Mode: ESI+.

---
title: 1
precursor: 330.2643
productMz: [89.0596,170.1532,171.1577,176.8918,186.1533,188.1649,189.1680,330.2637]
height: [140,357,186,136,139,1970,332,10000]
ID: Best ion formula, uncertain: C18H36NO4+. (p = 0.64). It comes off at 4.0 min.
Annotated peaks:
330.2637 C18H36NO4+ (precursor)
188.1649 C10H22NO2+
170.1532 C10H20NO+

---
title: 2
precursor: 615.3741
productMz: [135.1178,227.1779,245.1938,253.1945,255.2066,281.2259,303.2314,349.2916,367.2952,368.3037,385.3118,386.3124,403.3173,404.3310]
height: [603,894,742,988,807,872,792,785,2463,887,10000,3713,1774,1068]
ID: Composition C32H55O11+; not identified further. This scan alone may not settle the call. It comes off at 5.3 min.

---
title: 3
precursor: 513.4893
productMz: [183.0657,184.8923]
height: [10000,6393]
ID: Best ion formula, uncertain: C32H65O4+. This scan alone may not settle the call. It comes off at 9.0 min.

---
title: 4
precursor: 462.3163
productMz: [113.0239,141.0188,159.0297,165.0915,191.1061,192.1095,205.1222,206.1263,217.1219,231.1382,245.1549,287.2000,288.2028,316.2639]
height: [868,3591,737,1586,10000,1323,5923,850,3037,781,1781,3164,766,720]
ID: By mass alone: 165.0915 C10H13O2+, 141.0188 C6H5O4+, 113.0239 C5H5O3+. It comes off at 6.0 min.

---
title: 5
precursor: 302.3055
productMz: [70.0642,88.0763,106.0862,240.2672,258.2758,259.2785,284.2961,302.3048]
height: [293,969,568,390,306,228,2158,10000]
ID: Composition C18H40NO2+; not identified further. It comes off at 6.4 min.

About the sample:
Sample origin: Homo sapiens
Acquired on: maXis
Preparation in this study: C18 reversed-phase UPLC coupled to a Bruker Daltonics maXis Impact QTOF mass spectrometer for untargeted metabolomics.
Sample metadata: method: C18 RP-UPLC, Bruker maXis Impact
Dataset: ONR Fecal match - ONR Plasma match
